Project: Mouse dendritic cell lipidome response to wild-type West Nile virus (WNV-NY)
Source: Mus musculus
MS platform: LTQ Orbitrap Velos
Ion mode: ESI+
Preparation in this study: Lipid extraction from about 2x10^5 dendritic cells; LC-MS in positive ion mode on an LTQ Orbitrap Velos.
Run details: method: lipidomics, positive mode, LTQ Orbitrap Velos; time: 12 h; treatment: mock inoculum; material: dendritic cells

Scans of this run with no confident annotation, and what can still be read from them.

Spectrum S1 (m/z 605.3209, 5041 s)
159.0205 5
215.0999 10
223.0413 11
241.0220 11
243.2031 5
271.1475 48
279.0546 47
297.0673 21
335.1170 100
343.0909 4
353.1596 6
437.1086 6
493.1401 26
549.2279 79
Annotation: The ion is C33H51O6P2+. This scan alone may not settle the call.

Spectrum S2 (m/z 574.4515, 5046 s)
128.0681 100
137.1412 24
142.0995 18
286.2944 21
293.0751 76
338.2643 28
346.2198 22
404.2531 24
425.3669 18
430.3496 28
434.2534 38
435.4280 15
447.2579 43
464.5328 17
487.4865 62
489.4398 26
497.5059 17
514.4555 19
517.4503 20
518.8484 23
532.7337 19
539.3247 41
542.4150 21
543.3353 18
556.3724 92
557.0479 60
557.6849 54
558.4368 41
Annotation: Tentative composition C35H60NO5+. Some main peaks are unassigned, so the spectrum may be mixed.

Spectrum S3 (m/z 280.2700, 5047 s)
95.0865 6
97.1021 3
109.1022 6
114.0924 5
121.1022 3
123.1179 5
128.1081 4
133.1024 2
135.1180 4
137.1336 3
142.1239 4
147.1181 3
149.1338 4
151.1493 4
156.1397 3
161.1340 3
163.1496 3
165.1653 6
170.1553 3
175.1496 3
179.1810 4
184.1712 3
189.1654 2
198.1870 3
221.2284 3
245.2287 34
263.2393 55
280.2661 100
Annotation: Unassigned.

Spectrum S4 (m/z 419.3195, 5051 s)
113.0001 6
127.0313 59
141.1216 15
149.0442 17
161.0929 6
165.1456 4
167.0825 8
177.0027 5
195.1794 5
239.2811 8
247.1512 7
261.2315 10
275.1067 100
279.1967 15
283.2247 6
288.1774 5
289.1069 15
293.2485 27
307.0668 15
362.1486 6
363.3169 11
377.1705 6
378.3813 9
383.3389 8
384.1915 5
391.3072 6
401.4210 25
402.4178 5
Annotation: Tentative composition C26H43O4+. Some main peaks are unassigned, so the spectrum may be mixed.

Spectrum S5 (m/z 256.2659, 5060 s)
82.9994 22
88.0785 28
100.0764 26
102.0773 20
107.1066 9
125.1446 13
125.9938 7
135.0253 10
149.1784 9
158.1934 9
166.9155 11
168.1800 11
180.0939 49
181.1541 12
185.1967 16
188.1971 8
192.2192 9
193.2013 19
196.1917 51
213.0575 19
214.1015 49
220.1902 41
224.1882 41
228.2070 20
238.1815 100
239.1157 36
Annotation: Tentative composition C16H34NO+. Some main peaks are unassigned, so the spectrum may be mixed.

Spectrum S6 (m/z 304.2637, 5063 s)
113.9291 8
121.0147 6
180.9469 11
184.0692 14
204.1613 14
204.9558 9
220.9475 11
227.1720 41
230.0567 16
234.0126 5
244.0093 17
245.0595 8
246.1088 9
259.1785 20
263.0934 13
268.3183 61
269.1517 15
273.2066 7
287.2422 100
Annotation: The ion is C18H35NNaO+. This ion alone may not settle the call. Some main peaks are unassigned, so the spectrum may be mixed.

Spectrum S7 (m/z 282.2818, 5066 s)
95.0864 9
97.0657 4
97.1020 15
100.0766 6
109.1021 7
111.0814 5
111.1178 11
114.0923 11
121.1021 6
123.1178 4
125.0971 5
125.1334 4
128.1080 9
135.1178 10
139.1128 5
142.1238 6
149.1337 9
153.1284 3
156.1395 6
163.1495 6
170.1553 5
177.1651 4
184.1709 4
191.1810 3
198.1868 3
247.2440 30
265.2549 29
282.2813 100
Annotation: Tentatively the lipid FA 18:1 amide (C18H35NO, [M+H]+). (p = 0.50).
Peak formulas, by exact mass: 95.0864 = C7H11+ (C11H25NO lost); 97.0657 = C6H9O+ (C12H27N lost); 97.1020 = C7H13+ (C11H23NO lost); 100.0766 = C5H10NO+ (C13H26 lost); 109.1021 = C8H13+ (C10H23NO lost); 111.0814 = C7H11O+ (C11H25N lost); 111.1178 = C8H15+ (C10H21NO lost); 114.0923 = C6H12NO+ (C12H24 lost); 121.1021 = C9H13+ (C9H23NO lost); 123.1178 = C9H15+ (C9H21NO lost); 125.0971 = C8H13O+ (C10H23N lost); 125.1334 = C9H17+ (C9H19NO lost); 128.1080 = C7H14NO+ (C11H22 lost); 135.1178 = C10H15+ (C8H21NO lost); 139.1128 = C9H15O+ (C9H21N lost); 142.1238 = C8H16NO+ (C10H20 lost); 149.1337 = C11H17+ (C7H19NO lost); 153.1284 = C10H17O+ (C8H19N lost); 156.1395 = C9H18NO+ (C9H18 lost); 170.1553 = C10H20NO+ (C8H16 lost); 184.1709 = C11H22NO+ (C7H14 lost); 198.1868 = C12H24NO+ (C6H12 lost); 247.2440 = C18H31+ (H2O + NH3 lost); 265.2549 = C18H33O+ (NH3 lost); 282.2813 = precursor

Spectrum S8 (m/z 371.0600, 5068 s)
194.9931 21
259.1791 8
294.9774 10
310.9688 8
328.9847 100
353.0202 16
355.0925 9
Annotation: Reads as inorganic or metal-containing ion. This scan alone may not settle the call. (p = 0.75)

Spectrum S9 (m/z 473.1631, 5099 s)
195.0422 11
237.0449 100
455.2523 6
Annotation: Tentative composition C23H26ClN4O5+. (p = 0.70).
Peak formulas, by exact mass: 195.0422 = C8H7N2O4+; 237.0449 = C11H10ClN2O2+

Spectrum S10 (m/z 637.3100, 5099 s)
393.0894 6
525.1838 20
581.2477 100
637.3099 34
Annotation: Precursor loses C4H8 to 581.2477. Tentative formulas, best first: C33H49O10S+ (score 0.57, explains 100%). If right, neutral C33H48O10S, [M+H]+. Under C33H49O10S+: assigned ions: 581.2477 C29H41O10S+, 525.1838 C25H33O10S+, 393.0894 C15H21O10S+.

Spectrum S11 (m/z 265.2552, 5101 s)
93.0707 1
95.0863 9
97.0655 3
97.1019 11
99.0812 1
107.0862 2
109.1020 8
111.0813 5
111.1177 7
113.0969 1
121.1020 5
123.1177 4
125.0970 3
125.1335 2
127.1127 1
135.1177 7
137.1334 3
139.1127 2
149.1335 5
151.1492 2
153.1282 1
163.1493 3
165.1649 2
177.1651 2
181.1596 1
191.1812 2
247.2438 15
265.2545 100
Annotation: The ion is C18H33O+. Class: Fatty Acyls. (p = 1.00).
Peak formulas, by exact mass: 93.0707 = C7H9+ (C11H24O lost); 95.0863 = C7H11+ (C11H22O lost); 97.0655 = C6H9O+ (C12H24 lost); 97.1019 = C7H13+ (C11H20O lost); 99.0812 = C6H11O+ (C12H22 lost); 107.0862 = C8H11+ (C10H22O lost); 109.1020 = C8H13+ (C10H20O lost); 111.0813 = C7H11O+ (C11H22 lost); 111.1177 = C8H15+ (C10H18O lost); 113.0969 = C7H13O+ (C11H20 lost); 121.1020 = C9H13+ (C9H20O lost); 123.1177 = C9H15+ (C9H18O lost); 125.0970 = C8H13O+ (C10H20 lost); 125.1335 = C9H17+ (C9H16O lost); 127.1127 = C8H15O+ (C10H18 lost); 135.1177 = C10H15+ (C8H18O lost); 137.1334 = C10H17+ (C8H16O lost); 139.1127 = C9H15O+ (C9H18 lost); 149.1335 = C11H17+ (C7H16O lost); 151.1492 = C11H19+ (C7H14O lost); 153.1282 = C10H17O+ (C8H16 lost); 163.1493 = C12H19+ (C6H14O lost); 165.1649 = C12H21+ (C6H12O lost); 177.1651 = C13H21+ (C5H12O lost); 181.1596 = C12H21O+ (C6H12 lost); 191.1812 = C14H23+ (C4H10O lost); 247.2438 = C18H31+ (H2O lost); 265.2545 = precursor

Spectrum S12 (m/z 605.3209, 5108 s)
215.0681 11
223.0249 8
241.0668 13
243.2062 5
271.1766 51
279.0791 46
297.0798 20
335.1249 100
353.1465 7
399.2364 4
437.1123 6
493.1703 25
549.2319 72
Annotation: The ion is C33H51O6P2+. This scan alone may not settle the call.

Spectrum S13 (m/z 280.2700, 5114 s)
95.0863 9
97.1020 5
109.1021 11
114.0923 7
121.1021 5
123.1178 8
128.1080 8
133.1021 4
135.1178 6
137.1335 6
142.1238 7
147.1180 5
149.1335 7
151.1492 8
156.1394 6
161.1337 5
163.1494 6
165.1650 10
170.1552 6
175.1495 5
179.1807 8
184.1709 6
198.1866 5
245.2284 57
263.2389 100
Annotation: No confident match or formula.

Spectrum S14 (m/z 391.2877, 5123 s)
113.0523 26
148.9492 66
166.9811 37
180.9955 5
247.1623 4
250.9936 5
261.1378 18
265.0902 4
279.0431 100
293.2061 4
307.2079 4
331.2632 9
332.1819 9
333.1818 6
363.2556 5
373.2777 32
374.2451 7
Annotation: Tentative composition C24H39O4+. Some main peaks are unassigned, so the spectrum may be mixed.

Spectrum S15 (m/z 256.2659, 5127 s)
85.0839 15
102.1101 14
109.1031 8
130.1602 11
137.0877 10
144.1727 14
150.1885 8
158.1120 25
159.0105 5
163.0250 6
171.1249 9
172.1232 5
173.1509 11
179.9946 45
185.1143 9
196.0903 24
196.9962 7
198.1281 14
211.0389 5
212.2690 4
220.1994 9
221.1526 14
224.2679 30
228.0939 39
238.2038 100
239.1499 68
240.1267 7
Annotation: Fragments with one fitting formula: 130.1602 C8H20N+.

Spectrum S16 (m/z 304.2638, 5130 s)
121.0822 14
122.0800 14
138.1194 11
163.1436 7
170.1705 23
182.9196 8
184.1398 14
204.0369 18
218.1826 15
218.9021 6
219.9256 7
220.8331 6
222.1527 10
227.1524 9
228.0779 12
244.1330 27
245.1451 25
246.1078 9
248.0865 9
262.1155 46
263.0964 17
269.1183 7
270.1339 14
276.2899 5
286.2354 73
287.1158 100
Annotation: The ion is C18H35NNaO+. This ion alone may not settle the call.

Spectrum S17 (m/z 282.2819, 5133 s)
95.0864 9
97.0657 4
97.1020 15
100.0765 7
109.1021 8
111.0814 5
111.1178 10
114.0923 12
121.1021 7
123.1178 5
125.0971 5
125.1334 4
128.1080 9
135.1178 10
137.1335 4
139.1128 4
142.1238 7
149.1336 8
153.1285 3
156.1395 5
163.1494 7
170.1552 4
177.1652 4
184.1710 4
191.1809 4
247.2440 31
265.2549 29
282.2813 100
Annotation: Tentatively the lipid FA 18:1 amide (C18H35NO, [M+H]+). (p = 0.53).
Peak formulas, by exact mass: 95.0864 = C7H11+ (C11H25NO lost); 97.0657 = C6H9O+ (C12H27N lost); 97.1020 = C7H13+ (C11H23NO lost); 100.0765 = C5H10NO+ (C13H26 lost); 109.1021 = C8H13+ (C10H23NO lost); 111.0814 = C7H11O+ (C11H25N lost); 111.1178 = C8H15+ (C10H21NO lost); 114.0923 = C6H12NO+ (C12H24 lost); 121.1021 = C9H13+ (C9H23NO lost); 123.1178 = C9H15+ (C9H21NO lost); 125.0971 = C8H13O+ (C10H23N lost); 125.1334 = C9H17+ (C9H19NO lost); 128.1080 = C7H14NO+ (C11H22 lost); 135.1178 = C10H15+ (C8H21NO lost); 137.1335 = C10H17+ (C8H19NO lost); 139.1128 = C9H15O+ (C9H21N lost); 142.1238 = C8H16NO+ (C10H20 lost); 149.1336 = C11H17+ (C7H19NO lost); 153.1285 = C10H17O+ (C8H19N lost); 156.1395 = C9H18NO+ (C9H18 lost); 170.1552 = C10H20NO+ (C8H16 lost); 184.1710 = C11H22NO+ (C7H14 lost); 247.2440 = C18H31+ (H2O + NH3 lost); 265.2549 = C18H33O+ (NH3 lost); 282.2813 = precursor

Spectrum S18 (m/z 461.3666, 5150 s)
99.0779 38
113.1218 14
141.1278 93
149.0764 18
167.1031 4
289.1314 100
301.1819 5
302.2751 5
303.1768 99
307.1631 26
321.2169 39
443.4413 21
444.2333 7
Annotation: Tentative composition C29H49O4+. Some main peaks are unassigned, so the spectrum may be mixed.

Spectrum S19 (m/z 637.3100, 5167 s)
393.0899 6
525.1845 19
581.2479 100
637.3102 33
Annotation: Precursor loses C4H8 to 581.2479. Tentative formulas, best first: C27H50NaO15+ (score 0.39, explains 93%).
